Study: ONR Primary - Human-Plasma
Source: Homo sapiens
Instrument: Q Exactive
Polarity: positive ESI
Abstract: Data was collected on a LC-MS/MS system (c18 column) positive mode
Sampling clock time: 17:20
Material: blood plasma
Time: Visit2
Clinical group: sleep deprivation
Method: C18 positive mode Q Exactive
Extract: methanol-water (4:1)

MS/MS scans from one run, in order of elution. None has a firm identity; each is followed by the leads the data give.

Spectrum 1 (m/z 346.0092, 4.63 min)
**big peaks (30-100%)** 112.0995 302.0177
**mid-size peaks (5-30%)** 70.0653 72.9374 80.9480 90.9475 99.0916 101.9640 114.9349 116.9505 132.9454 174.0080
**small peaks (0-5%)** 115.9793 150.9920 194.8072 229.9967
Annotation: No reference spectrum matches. Formula: undetermined. Small ions: 99.0916 C5H11N2+, 70.0653 C4H8N+.

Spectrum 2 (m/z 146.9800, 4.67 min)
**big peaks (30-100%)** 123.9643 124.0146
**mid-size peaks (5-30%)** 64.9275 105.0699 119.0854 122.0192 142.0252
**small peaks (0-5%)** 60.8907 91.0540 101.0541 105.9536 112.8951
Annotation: Reads as inorganic or metal-containing ion. A better scan would help confirm this. Confidence 0.78.

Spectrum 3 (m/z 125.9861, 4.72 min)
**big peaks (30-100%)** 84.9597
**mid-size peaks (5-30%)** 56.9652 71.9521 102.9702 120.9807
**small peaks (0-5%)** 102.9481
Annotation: Likely calcium adduct ion: CaC3H4NO2+. Confidence 0.65.

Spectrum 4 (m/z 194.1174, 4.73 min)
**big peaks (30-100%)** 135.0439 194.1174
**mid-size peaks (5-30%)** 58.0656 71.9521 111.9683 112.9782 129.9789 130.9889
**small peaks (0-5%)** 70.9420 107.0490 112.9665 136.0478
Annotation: C11H16NO2+; most likely C11H16NO2 as [M]+. No structure assigned. Confidence 0.81.
Peak assignments: m/z 58.0656 C3H8N+ loss of C8H8O2; m/z 107.0490 C7H7O+ loss of C4H9NO; m/z 135.0439 C8H7O2+ loss of C3H9N; m/z 194.1174 C11H16NO2+ (precursor)
Possible structures for C11H16NO2 [M]+ (probability): 0.48 (4-carboxyphenyl)methyl-trimethylazanium, C[N+](C)(C)Cc1ccc(C(=O)O)cc1; 0.03 (3-carboxyphenyl)methyl-trimethylazanium, C[N+](C)(C)Cc1cccc(C(=O)O)c1; 0.49 something else

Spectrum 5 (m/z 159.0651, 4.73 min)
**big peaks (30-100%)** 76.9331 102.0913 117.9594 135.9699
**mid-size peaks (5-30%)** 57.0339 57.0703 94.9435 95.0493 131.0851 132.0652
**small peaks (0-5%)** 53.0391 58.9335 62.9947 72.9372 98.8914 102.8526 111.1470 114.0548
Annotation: Reads as inorganic or metal-containing ion. A better scan would help confirm this. Confidence 0.78.

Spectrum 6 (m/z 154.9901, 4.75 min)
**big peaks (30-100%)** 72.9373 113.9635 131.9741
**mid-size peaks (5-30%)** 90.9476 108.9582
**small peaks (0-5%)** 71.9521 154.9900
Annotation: Reads as inorganic or metal-containing ion. Confidence 0.80.

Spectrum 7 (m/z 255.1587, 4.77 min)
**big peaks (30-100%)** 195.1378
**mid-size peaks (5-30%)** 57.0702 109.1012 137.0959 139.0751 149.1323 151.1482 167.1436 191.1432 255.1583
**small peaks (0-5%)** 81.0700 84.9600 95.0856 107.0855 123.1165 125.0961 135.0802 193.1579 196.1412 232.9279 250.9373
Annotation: C14H23O4+; most likely C14H22O4 as [M+H]+. No structure assigned. Confidence 0.90.
Peak assignments: m/z 57.0702 C4H9+ loss of C10H14O4; m/z 95.0856 C7H11+ loss of C7H12O4; m/z 109.1012 C8H13+ loss of C6H10O4; m/z 137.0959 C9H13O+ loss of C5H10O3; m/z 139.0751 C8H11O2+ loss of C6H12O2; m/z 149.1323 C11H17+ loss of C3H6O4; m/z 151.1482 C11H19+ loss of C3H4O4; m/z 167.1436 C11H19O+ loss of C3H4O3; m/z 191.1432 C13H19O+ loss of CH2O2 + H2O; m/z 195.1378 C12H19O2+ loss of C2H4O2; m/z 255.1583 C14H23O4+ (precursor)

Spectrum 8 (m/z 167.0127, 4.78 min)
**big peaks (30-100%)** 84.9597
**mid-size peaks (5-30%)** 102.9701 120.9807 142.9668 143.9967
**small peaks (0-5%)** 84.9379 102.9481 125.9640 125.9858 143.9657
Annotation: Reads as inorganic or metal-containing ion. Confidence 0.80.

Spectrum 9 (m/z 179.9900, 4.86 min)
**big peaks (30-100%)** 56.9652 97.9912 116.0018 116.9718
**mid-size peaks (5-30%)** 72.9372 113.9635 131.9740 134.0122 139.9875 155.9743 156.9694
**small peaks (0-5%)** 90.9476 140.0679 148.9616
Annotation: Reads as inorganic or metal-containing ion. Confidence 0.80.

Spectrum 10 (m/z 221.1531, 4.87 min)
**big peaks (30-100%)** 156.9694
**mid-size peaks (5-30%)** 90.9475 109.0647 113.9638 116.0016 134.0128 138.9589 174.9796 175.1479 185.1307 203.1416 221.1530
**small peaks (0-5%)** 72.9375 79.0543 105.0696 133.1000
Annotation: Tentative composition C14H21O2+. Some main peaks are unassigned, so the spectrum may be mixed.

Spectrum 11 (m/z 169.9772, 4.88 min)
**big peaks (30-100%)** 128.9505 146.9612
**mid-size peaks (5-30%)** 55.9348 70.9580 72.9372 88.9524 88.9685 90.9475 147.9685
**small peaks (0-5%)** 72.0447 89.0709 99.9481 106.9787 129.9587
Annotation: Reads as inorganic or metal-containing ion. Confidence 0.80.

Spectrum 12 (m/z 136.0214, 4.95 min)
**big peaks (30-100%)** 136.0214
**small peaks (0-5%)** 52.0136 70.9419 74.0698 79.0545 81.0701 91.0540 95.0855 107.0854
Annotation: Tentative composition C7H6NS+. A better scan would help confirm this.

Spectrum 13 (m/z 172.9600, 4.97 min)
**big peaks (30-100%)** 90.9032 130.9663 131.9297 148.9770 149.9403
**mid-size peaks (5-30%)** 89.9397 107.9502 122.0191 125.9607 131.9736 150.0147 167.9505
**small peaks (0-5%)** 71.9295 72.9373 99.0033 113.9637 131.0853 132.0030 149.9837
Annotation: Reads as inorganic or metal-containing ion. Confidence 0.80.

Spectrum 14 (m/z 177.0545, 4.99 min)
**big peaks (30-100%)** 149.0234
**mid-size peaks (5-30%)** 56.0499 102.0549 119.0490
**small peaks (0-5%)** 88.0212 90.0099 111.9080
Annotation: Likely Monoethyl phthalate, CCOC(=O)c1ccccc1C(=O)O (C10H10O4, [M+H-H2O]+). Confidence 0.72.
Peak assignments: m/z 119.0490 C8H7O+ loss of C2H2O2; m/z 149.0234 C8H5O3+ loss of C2H4
Possible structures for C10H10O4 [M+H-H2O]+ (probability): 0.72 Monoethyl phthalate, CCOC(=O)c1ccccc1C(=O)O; 0.28 something else

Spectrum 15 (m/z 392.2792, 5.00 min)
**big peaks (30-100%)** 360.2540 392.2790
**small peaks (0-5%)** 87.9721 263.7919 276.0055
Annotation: Tentative composition C23H38NO4+. Confidence 0.90.
Peak assignments: m/z 360.2540 C22H34NO3+ loss of CH4O; m/z 392.2790 C23H38NO4+ (precursor)
Possible structures for C23H37NO4 [M+H]+ (probability): 0.40 CCN1CC2(C)CCC(OC)C34C5CC6C(OC)CC(O)(C(CC23)C14)C5C6O; 0.09 CCN1CC2(COC)CCCC34C5CC6C(OC)CC(O)(C(CC23)C14)C5C6O; 0.05 CCN1CC2CCC(OC)C34C2CC(C)(C13)C1(O)CC(OC)C2CC4C1C2O; 0.46 something else
